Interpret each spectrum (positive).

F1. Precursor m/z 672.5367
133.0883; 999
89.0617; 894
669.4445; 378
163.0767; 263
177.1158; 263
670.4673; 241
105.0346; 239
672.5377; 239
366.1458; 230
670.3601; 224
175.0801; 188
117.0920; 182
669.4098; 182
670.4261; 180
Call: Ion formula probably C34H74NO11+. A better scan would help confirm this. Estimated probability 0.66. tR 8.1 min.
Annotated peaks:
  89.0617 = C4H9O2+
  105.0346 = C7H5O+
  117.0920 = C6H13O2+
  133.0883 = C6H13O3+
  163.0767 = C10H11O2+
  672.5377 = C34H74NO11+ precursor

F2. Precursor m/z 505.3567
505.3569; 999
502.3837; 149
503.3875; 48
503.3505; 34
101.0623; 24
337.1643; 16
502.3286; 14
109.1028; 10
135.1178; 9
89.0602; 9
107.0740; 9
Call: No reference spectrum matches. No formula scored well. Small ions: 109.1028 C8H13+, 89.0602 C4H9O2+. tR 8.1 min.

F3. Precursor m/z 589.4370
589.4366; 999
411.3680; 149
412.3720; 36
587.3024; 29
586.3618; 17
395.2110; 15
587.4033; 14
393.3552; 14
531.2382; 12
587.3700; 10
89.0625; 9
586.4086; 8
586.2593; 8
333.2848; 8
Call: Ion formula probably C30H62NaO9+. This ion alone may not settle the call. tR 8.1 min.

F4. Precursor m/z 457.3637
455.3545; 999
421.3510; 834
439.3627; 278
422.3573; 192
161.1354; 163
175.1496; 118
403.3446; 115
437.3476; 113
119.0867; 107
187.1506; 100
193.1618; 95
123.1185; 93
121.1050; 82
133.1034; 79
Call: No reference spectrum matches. No formula scored well. Small ions: 123.1185 C9H15+. tR 8.1 min.

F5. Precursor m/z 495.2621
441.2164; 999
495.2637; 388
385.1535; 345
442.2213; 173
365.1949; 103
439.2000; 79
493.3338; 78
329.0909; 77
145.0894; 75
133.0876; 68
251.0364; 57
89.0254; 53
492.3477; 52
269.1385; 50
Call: Ion formula probably C30H40O4P+. A better scan would help confirm this. Estimated probability 0.70. tR 8.1 min.
Ranked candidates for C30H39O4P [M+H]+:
  tris(4-tert-butylphenyl) phosphate, CC(C)(C)c1ccc(OP(=O)(Oc2ccc(C(C)(C)C)cc2)Oc2ccc(C(C)(C)C)cc2)cc1, p=0.22
  tris[4-(2-methylpropyl)phenyl] phosphate, CC(C)Cc1ccc(OP(=O)(Oc2ccc(CC(C)C)cc2)Oc2ccc(CC(C)C)cc2)cc1, p=0.08
  Tris(tert-butylphenyl) phosphate, CC(C)(C)c1ccccc1OP(=O)(Oc1ccccc1C(C)(C)C)Oc1ccccc1C(C)(C)C, p=0.03
  something else, p=0.67
Annotated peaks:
  365.1949 = C27H25O+
  441.2164 = C26H34O4P+ (loss of C4H6)
  495.2637 = C30H40O4P+ precursor

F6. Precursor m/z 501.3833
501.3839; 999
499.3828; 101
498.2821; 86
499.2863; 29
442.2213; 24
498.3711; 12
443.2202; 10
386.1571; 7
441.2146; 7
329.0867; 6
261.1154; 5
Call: Ion formula probably C26H54NaO7+. This ion alone may not settle the call. tR 8.1 min.

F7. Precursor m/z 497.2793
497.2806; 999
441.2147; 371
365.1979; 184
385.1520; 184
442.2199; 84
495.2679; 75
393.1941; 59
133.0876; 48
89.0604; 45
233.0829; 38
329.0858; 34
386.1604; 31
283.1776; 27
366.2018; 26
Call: Tentatively bis(2,4-ditert-butylphenyl) hydrogen phosphate, CC(C)(C)c1ccc(OP(=O)(O)Oc2ccc(C(C)(C)C)cc2C(C)(C)C)c(C(C)(C)C)c1 (C28H43O4P, [M+Na]+). Class: Organic phosphoric acids and derivatives. This ion alone may not settle the call. Estimated probability 0.53. tR 8.1 min.
Annotated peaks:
  385.1520 = C20H27NaO4P+
  441.2147 = C24H35NaO4P+ (loss of C4H8)
  497.2806 = C28H43NaO4P+ precursor

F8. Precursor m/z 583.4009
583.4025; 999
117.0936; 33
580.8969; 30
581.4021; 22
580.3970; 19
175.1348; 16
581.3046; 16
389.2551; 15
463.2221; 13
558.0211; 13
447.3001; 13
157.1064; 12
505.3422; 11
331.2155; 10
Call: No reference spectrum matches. No formula scored well. Small ions: 117.0936 C6H13O2+. tR 8.2 min.

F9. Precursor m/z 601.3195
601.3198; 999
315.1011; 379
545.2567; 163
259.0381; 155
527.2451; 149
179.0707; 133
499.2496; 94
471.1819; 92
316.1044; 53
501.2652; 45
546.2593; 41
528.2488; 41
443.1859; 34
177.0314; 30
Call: C28H51NaO10P+; most likely C28H51O10P as [M+Na]+. No structure assigned. A better scan would help confirm this. Estimated probability 0.77. tR 8.2 min.
Annotated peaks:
  443.1859 = C19H33NaO8P+
  471.1819 = C20H33NaO9P+
  527.2451 = C24H41NaO9P+ (loss of C4H10O)
  545.2567 = C24H43NaO10P+ (loss of C4H8)
  601.3198 = C28H51NaO10P+ precursor

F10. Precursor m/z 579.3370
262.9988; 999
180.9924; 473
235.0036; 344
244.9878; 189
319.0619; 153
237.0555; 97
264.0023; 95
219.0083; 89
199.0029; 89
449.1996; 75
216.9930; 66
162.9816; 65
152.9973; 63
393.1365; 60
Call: Ion formula probably C28H52O10P+. A better scan would help confirm this. tR 8.2 min.

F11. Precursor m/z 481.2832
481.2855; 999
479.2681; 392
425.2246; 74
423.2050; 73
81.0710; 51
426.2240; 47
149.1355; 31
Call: Ion formula probably C32H37N2O2+. A better scan would help confirm this. tR 8.3 min.

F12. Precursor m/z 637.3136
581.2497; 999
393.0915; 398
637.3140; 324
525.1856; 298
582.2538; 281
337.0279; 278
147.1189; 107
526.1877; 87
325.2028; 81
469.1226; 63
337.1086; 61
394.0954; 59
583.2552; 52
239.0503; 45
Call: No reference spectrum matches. Formula candidates: C29H49O15+, score 0.19. Mass differences fit C4H8 to 581.2497. tR 8.3 min.

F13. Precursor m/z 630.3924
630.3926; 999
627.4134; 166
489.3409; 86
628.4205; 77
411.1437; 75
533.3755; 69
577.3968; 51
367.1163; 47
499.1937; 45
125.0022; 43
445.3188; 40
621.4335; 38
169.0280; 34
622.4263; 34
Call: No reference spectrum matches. No formula scored well. tR 8.5 min.

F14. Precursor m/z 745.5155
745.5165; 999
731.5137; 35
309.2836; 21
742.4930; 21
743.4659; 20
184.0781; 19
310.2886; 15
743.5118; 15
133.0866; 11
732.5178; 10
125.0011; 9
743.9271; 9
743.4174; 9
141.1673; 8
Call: Ion formula C38H74NaO12+; adduct and structure open. This ion alone may not settle the call. tR 8.5 min.

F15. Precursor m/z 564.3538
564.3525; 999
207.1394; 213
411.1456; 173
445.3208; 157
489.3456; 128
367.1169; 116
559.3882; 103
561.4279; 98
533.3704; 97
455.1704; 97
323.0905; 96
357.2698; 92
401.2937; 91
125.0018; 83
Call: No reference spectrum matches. No formula scored well. tR 8.5 min.

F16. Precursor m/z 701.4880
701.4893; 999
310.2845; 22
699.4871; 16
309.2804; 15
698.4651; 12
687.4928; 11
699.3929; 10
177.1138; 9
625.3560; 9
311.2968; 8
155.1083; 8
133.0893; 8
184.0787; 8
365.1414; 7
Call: Ion formula probably C36H70NaO11+. A better scan would help confirm this. tR 8.5 min.

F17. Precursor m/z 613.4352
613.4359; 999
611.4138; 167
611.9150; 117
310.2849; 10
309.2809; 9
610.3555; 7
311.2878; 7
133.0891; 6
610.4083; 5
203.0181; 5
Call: Ion formula probably C32H62NaO9+. This ion alone may not settle the call. tR 8.5 min.

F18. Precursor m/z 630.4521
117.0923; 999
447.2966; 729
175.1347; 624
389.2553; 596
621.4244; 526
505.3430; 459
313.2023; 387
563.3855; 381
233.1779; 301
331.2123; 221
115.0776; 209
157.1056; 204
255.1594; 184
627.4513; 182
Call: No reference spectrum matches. No formula scored well. Small ions: 115.0776 C6H11O2+. tR 8.6 min.

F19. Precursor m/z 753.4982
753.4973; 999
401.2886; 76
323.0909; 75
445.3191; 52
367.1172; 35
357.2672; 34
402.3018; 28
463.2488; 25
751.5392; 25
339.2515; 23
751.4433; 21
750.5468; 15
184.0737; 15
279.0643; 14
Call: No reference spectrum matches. Formula candidates: C45H69O9+, score 0.11. tR 8.7 min.

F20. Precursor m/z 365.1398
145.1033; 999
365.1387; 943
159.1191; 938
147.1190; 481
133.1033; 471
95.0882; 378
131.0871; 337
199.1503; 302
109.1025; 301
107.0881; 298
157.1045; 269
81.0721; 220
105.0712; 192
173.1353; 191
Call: Ion formula probably C22H21O5+. Estimated probability 0.64. tR 8.7 min.
Annotated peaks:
  81.0721 = C6H9+
  105.0712 = C8H9+
  107.0881 = C8H11+
  109.1025 = C8H13+
  131.0871 = C10H11+
  133.1033 = C10H13+
  145.1033 = C11H13+
  147.1190 = C11H15+
  159.1191 = C12H15+
  365.1387 = C22H21O5+ precursor

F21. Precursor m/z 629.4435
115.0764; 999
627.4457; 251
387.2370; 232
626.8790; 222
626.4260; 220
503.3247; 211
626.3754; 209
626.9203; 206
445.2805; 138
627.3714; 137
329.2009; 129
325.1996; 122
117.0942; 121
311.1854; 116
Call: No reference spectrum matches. No formula scored well. tR 8.8 min.

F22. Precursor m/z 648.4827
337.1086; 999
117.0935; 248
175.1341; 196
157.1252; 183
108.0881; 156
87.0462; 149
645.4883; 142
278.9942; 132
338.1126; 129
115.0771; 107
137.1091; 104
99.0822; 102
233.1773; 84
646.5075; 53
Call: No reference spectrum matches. No formula scored well. Small ions: 137.1091 C8H13N2+, 117.0935 C6H13O2+, 87.0462 C4H7O2+. tR 8.8 min.

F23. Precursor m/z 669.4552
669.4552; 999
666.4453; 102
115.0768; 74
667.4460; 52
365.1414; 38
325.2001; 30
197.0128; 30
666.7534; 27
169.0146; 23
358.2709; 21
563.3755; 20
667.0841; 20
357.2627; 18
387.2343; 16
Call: Ion formula probably C35H67NaO8P+. This ion alone may not settle the call. tR 8.9 min.

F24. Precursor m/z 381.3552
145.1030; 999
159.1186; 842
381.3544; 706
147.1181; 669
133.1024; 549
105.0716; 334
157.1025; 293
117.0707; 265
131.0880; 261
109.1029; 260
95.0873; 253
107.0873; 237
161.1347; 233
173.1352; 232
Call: C28H45+; most likely C28H48O2 as [M+H-2H2O]+. No structure assigned. Estimated probability 0.72. tR 9.0 min.
Annotated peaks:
  95.0873 = C7H11+
  105.0716 = C8H9+
  107.0873 = C8H11+
  109.1029 = C8H13+
  117.0707 = C9H9+
  131.0880 = C10H11+
  133.1024 = C10H13+
  145.1030 = C11H13+
  147.1181 = C11H15+
  157.1025 = C12H13+
  159.1186 = C12H15+
  161.1347 = C12H17+
  173.1352 = C13H17+
  381.3544 = C28H45+ precursor

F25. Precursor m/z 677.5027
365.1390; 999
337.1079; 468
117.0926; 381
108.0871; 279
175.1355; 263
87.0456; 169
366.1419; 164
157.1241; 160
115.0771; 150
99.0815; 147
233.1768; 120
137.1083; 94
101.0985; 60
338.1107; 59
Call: Ion formula probably C37H70N2NaO7+. A better scan would help confirm this. tR 9.0 min.

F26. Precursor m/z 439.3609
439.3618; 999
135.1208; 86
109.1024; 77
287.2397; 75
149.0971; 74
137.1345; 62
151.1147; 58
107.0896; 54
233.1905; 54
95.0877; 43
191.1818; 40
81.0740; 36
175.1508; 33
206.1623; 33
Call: Ion formula probably C30H47O2+. Estimated probability 0.73. tR 9.1 min.
Ranked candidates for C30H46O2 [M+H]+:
  Olean-12-ene-3,11-dione, CC1(C)CCC2(C)CCC3(C)C(=CC(=O)C4C5(C)CCC(=O)C(C)(C)C5CCC43C)C2C1, p=0.16
  CC1CCC2(C)CCC3(C)C(=CC(=O)C4C5(C)CCC(=O)C(C)(C)C5CCC43C)C2C1C, p=0.03
  something else, p=0.81
Annotated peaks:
  95.0877 = C7H11+
  109.1024 = C8H13+
  137.1345 = C10H17+
  149.0971 = C10H13O+
  175.1508 = C13H19+
  191.1818 = C14H23+
  233.1905 = C16H25O+
  287.2397 = C20H31O+
  439.3618 = C30H47O2+ precursor

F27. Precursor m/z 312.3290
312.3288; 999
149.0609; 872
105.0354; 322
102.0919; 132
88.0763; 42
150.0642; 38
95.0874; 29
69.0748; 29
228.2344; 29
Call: Ion formula C20H42NO+; adduct and structure open. A better scan would help confirm this. tR 9.2 min.

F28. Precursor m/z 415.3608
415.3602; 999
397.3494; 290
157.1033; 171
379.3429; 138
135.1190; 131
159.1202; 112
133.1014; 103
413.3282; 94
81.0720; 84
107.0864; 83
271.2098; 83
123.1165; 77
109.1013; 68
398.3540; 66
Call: C28H47O2+; most likely C28H46O2 as [M+H]+. No structure assigned. Estimated probability 0.78. tR 9.2 min.
Ranked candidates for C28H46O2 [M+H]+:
  C=C1C(=CC=C2CCCC3(C)C2CCC3C(C)CCC(C)C(C)C)CC(O)CC1O, p=0.16
  CC(C)C(C)CCC(C)C1CCC2C3C(C=O)=C4CC(O)CCC4(C)C3CCC12C, p=0.11
  CC(C)CCCC(C)C1CCC2C3=CC=C4CC(O)C(C)C(O)C4(C)C3CCC21C, p=0.04
  CC(CCCC(C)(C)C)C1CCC2C3C(=O)C=C4CC(O)CCC4(C)C3CCC12C, p=0.04
  something else, p=0.65
Annotated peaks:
  81.0720 = C6H9+
  107.0864 = C8H11+
  109.1013 = C8H13+
  123.1165 = C9H15+
  133.1014 = C10H13+
  135.1190 = C10H15+
  157.1033 = C12H13+
  271.2098 = C19H27O+
  397.3494 = C28H45O+ (loss of H2O)
  415.3602 = C28H47O2+ precursor

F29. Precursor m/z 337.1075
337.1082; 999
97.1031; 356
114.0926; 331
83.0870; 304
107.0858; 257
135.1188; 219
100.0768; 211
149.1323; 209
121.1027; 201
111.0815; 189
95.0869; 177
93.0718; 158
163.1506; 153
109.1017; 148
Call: Ion formula probably C18H18NaO5+. A better scan would help confirm this. tR 9.2 min.

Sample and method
Organism or sample type: Homo sapiens
Mass spectrometer: maXis
Preparation in this study: Samples extracted with ethanol; C18 reversed-phase UPLC on a Bruker maXis Impact QTOF, positive polarity LC-MS/MS.
This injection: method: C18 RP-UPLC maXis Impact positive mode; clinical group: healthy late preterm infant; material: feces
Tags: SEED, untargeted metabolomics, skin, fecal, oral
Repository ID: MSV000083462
